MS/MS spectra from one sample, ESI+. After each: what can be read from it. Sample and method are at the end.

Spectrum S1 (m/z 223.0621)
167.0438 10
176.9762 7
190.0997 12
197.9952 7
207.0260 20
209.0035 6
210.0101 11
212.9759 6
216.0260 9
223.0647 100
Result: Likely siloxane background ion. This scan alone may not settle the call. tR 3.6 min.

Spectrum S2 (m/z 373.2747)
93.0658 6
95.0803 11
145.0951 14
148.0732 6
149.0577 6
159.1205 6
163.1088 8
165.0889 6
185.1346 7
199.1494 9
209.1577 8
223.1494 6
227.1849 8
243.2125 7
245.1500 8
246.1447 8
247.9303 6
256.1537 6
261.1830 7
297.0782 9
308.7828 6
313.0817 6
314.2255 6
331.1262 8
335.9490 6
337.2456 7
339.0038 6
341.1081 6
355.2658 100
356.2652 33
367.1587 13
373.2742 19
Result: Tentative composition C24H37O3+. tR 3.6 min.

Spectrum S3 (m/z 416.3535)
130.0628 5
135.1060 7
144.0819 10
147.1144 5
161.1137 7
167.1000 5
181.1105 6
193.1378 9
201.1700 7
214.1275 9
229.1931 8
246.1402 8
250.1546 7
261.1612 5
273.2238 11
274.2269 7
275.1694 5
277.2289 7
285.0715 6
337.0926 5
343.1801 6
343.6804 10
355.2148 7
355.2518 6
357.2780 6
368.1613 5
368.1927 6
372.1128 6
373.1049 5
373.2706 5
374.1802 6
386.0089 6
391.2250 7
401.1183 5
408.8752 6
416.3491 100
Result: Tentative composition C27H46NO2+. tR 3.6 min.

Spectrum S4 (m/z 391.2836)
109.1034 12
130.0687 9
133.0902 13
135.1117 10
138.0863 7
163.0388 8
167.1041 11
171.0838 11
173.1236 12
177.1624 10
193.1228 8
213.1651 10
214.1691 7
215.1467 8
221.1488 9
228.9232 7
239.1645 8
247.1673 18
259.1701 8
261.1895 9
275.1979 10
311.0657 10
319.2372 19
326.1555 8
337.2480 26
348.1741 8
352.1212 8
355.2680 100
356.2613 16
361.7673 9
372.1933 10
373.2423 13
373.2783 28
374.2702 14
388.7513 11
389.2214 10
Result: The ion is C24H39O4+. tR 3.6 min.

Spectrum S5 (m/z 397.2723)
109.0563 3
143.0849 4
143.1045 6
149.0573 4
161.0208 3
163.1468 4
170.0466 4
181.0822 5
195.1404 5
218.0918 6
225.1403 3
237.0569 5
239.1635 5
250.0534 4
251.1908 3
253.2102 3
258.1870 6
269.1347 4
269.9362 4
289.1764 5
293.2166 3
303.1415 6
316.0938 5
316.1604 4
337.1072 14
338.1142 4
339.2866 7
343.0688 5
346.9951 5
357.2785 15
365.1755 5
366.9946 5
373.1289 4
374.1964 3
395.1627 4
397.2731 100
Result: Tentative composition C24H38NaO3+. Another ion of the same compound would help confirm this. tR 3.6 min.

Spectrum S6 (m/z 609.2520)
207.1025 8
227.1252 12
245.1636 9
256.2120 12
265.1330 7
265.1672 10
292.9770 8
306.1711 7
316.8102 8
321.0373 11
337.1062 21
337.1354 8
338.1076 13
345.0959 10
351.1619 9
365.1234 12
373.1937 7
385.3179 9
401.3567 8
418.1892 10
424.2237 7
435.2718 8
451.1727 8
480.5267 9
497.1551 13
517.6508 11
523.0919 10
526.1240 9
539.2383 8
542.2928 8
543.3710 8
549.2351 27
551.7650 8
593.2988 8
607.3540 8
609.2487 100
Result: Tentative composition C28H42NaO13+. This scan alone may not settle the call. tR 3.7 min.

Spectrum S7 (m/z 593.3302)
121.0856 6 C5H13O3+
180.1011 50 C10H14NO2+
181.1039 8
195.0983 4 C6H15N2O5+
255.0908 5 C18H11N2+
255.1596 4
262.1494 5
277.1137 5 C9H17N4O6+
281.1553 4 C19H21O2+
289.1500 4 C11H21N4O5+
292.9803 5
303.1713 100
304.1730 39
305.1830 16
306.0174 4
306.1837 5
308.8838 5
338.1095 5 C18H16N3O4+
343.1642 8
345.1987 4 C16H29N2O6+
355.1611 4
402.1290 5
411.1856 5 C23H27N2O5+ (loss of C10H18N2O)
422.2412 6 C25H32N3O3+ (loss of C8H13NO3)
426.3333 6
468.2505 36
469.2440 7
470.2689 14 C31H36NO3+ (loss of C2H9N3O3)
471.2745 6
527.0283 4
575.2927 6
577.3809 5
586.8373 4
588.2744 6
591.3103 8
593.3320 21 precursor
Result: Ion C33H45N4O6+, likely [M+H]+ of C33H44N4O6; structure open. Class: Tetrapyrroles and derivatives. tR 3.7 min.
Possible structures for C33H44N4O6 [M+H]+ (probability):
- 0.46 Urobilinogen, CCC1=C(C)C(Cc2[nH]c(Cc3[nH]c(CC4NC(=O)C(C)=C4CC)c(C)c3CCC(=O)O)c(CCC(=O)O)c2C)NC1=O
- 0.04 CCC1=C(C)C(Cc2[nH]c(Cc3[nH]c(CC4NC(=O)C(CC)=C4C)c(C)c3CCC(=O)O)c(CCC(=O)O)c2C)NC1=O
- 0.50 none of these

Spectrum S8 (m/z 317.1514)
83.0823 7
99.0397 5
105.0282 5 C2H5N2O3+
123.0776 5 C3H11N2O3+ (loss of C14H10O)
124.0785 6
125.0932 5
128.1008 6
149.0583 100 C9H9O2+ (loss of C8H12N2O2)
150.0625 29
159.1166 6 C12H15+ (loss of C5H6N2O4)
180.0962 34
181.1027 7
183.0941 6
194.0927 8
204.0303 5 C10H6NO4+ (loss of C7H15N)
224.0591 7
232.9245 5
238.1294 5
245.0658 6
258.1558 5
259.0935 6 C15H15O4+ (loss of C2H6N2)
262.1133 6
281.1306 12
298.2352 5
303.1568 7
304.1696 9
305.1854 5
306.1867 8
Result: Ion C17H21N2O4+, likely [M+H]+ of C17H20N2O4; structure open. This scan alone may not settle the call. tR 3.8 min.

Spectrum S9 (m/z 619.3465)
148.0691 5
180.1008 20 C10H14NO2+
181.1057 1
202.0831 32
243.9424 2
245.9307 2
269.9378 3
305.1888 8
306.1922 3
313.1540 9
315.1679 72
316.1713 17
325.1544 4
327.1677 23
328.1718 6
329.2112 3
329.9548 2
331.9466 3
349.1449 4
367.1521 3
373.9605 2
393.9723 3
413.9779 4
415.9787 3
433.9851 2
455.9768 2
476.0014 3
477.9868 6
510.2288 3
511.2365 2
540.0071 17
541.0127 3
558.0158 7
597.3895 2
617.3318 27
619.3467 100 precursor
Result: Tentatively Stercobilinogen, CCC1C(=O)NC(Cc2[nH]c(Cc3[nH]c(CC4NC(=O)C(C)C4CC)c(C)c3CCC(=O)O)c(CCC(=O)O)c2C)C1C (C33H48N4O6, [M+Na]+). tR 3.8 min.
Possible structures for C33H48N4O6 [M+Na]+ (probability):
- 0.69 Stercobilinogen, CCC1C(=O)NC(Cc2[nH]c(Cc3[nH]c(CC4NC(=O)C(C)C4CC)c(C)c3CCC(=O)O)c(CCC(=O)O)c2C)C1C
- 0.31 none of these

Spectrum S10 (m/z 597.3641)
142.9331 5
153.0894 5 C9H13O2+
180.0993 100
181.1034 24
269.1078 5 C19H13N2+
270.1518 7
276.8754 5
281.0674 7
281.1311 5 C22H17+
283.1158 5
298.1379 6 C13H20N3O5+
303.1716 21
305.1865 56
337.1077 12 C20H17O5+
389.0415 5
401.0238 5
410.6781 7
411.1683 5 C21H23N4O5+ (loss of C12H26O)
455.0878 5
463.3155 6
476.1179 5
489.6842 6
505.1104 7
521.0846 6
522.6158 6
553.9888 9
559.2072 5
568.0715 7
573.2410 5
574.3037 7
577.2565 6
579.1050 6
582.2918 5
594.3254 5
595.3453 9
597.3656 33 precursor
Result: [M+H]+ of C33H48N4O6, probably Stercobilinogen, CCC1C(=O)NC(Cc2[nH]c(Cc3[nH]c(CC4NC(=O)C(C)C4CC)c(C)c3CCC(=O)O)c(CCC(=O)O)c2C)C1C. tR 3.8 min.
Possible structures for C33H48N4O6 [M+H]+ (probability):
- 0.73 Stercobilinogen, CCC1C(=O)NC(Cc2[nH]c(Cc3[nH]c(CC4NC(=O)C(C)C4CC)c(C)c3CCC(=O)O)c(CCC(=O)O)c2C)C1C
- 0.27 none of these

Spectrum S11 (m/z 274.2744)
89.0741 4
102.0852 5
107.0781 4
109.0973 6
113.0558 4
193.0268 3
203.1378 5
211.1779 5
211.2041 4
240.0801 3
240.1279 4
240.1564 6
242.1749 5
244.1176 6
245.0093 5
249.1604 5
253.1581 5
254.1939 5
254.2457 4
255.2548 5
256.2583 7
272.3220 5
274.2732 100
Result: Tentative composition C16H36NO2+. This scan alone may not settle the call. tR 3.8 min.

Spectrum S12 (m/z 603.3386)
163.1436 8
171.0991 12 C9H15O3+
189.1141 7
227.1270 53 C12H19O4+
245.1376 23 C12H21O5+
300.1350 10
331.1789 9
355.1353 10 C17H23O8+
397.1619 7
397.2204 37 C21H33O7+
398.2262 19
399.2174 8 C17H35O10+
402.2147 8
406.1150 7
406.7122 13
413.2971 10
415.2330 100 C21H35O8+ (loss of C9H16O4)
417.2480 9 C21H37O8+ (loss of C9H14O4)
453.2335 9 C20H37O11+ (loss of C10H14O)
460.3012 7
462.2044 8
465.3744 9
496.2523 7
498.0398 8
517.2805 7 C29H41O8+ (loss of CH10O4)
518.6627 8
521.0018 10
545.2104 8
547.3852 7
549.3151 9
567.2692 7
567.3150 33 C30H47O10+ (loss of 2 H2O)
568.3290 13
573.9445 7
585.3301 52 C30H49O11+ (loss of H2O)
586.3401 19
Result: Tentative composition C30H51O12+. tR 4.0 min.

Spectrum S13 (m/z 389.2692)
115.0865 4
133.0966 3
145.1106 2
147.1117 10
165.1272 6 C11H17O+
185.1326 4
197.1277 3
199.1471 4 C15H19+ (loss of C9H18O4)
213.1632 4
215.1781 3
217.0386 2
219.1379 3
229.1616 3
231.1758 2
245.1407 2
245.1597 3
251.0871 2
301.2152 4
307.2446 6
309.2652 3
325.2522 56 C23H33O+ (loss of CH2O2 + H2O)
326.2588 10
329.0435 3
335.2332 6 C24H31O+ (loss of 3 H2O)
353.2478 26 C24H33O2+ (loss of 2 H2O)
354.2491 3
355.2630 10
356.2675 3
358.1394 3
371.2595 100 C24H35O3+ (loss of H2O)
372.2638 20
373.2736 9
375.3033 3
387.2048 3
387.3261 8
389.2725 9
Result: The ion is C24H37O4+. This scan alone may not settle the call. tR 4.0 min.

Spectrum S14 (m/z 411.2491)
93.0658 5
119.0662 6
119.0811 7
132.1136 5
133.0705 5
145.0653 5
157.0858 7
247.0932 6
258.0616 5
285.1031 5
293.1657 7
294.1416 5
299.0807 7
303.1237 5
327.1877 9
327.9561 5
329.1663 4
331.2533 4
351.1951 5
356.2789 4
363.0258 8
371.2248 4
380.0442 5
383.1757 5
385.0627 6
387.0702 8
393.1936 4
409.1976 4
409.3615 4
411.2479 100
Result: The ion is C24H36NaO4+. Another ion of the same compound would help confirm this. tR 4.0 min.

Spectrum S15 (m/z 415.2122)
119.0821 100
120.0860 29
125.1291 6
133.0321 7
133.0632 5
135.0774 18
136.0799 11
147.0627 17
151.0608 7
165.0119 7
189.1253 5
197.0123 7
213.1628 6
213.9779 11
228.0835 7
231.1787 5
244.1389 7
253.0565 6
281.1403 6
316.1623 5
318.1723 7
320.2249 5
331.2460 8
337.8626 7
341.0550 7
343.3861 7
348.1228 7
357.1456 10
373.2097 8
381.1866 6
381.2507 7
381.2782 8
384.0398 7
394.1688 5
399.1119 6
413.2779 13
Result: Tentative composition C24H31O6+. Much of the strong signal is not assigned to this ion. tR 4.0 min.

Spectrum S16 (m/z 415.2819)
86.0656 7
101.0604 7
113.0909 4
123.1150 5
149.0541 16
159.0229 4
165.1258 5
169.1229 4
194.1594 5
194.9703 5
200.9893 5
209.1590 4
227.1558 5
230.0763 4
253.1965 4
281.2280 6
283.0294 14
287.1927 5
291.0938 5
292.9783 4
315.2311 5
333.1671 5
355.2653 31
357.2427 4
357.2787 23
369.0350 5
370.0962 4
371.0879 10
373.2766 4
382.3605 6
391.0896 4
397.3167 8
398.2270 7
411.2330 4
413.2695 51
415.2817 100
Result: Tentative composition C24H40NaO4+. This scan alone may not settle the call. tR 4.1 min.

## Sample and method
Sample origin: Homo sapiens
Mass spectrometer: maXis
Sample: clinical group: healthy; material: feces
Dataset: DrugMetabolism
Tags: fecal, urine, skin, healthy subjects, drug metabolism
MassIVE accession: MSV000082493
